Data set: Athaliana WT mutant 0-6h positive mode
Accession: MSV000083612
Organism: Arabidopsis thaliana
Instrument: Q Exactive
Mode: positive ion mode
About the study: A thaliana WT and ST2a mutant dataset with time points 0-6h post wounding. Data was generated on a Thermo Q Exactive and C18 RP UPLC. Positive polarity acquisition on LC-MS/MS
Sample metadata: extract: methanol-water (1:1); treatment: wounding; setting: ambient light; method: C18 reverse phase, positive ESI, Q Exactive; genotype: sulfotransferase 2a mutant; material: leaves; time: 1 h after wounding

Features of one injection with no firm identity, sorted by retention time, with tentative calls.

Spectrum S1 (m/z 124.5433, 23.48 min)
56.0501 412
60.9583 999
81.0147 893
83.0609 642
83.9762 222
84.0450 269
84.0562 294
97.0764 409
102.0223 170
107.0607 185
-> No formula scored well. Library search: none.

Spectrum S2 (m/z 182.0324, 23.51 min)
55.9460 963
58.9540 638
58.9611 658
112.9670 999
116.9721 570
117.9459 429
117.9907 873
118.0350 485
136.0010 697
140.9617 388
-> Reads as inorganic or metal-containing ion.

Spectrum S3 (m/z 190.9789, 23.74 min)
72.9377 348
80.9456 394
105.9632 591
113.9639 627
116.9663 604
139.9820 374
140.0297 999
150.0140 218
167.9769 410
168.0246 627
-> Reads as inorganic or metal-containing ion.

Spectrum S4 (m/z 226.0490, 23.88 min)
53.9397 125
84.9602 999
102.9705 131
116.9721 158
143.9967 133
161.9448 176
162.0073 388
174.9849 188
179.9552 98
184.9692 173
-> Reads as inorganic or metal-containing ion.

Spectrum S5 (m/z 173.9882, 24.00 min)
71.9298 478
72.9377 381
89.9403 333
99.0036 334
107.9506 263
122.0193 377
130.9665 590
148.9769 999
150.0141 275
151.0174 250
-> Reads as inorganic or metal-containing ion.

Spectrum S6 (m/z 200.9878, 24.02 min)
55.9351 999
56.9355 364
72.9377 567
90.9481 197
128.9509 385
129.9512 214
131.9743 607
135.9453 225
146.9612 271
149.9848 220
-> Reads as inorganic or metal-containing ion.

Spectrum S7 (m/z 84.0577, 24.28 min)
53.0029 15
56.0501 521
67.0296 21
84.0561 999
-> C3H6N3+; most likely C3H5N3 as [M+H]+. No structure assigned.

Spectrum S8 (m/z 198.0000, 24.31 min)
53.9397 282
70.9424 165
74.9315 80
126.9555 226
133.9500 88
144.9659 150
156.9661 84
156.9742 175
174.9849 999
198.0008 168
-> Reads as inorganic or metal-containing ion.

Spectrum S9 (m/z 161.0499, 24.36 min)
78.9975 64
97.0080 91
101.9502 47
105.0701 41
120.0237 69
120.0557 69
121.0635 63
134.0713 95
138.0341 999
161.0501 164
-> No formula scored well. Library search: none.

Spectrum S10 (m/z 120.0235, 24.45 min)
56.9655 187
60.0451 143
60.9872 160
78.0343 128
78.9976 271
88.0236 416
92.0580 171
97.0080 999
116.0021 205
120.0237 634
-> Low-mass fragments fit 60.0451 C2H6NO+. No formula scored well. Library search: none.

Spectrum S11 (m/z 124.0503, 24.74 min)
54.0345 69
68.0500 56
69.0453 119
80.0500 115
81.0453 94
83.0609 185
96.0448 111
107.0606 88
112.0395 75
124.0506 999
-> Best ion formula, uncertain: C5H6N3O+. Possibly formed in the source.

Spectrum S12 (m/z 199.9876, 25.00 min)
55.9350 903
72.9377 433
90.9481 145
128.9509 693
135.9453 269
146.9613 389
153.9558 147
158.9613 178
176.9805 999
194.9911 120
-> Reads as inorganic or metal-containing ion.
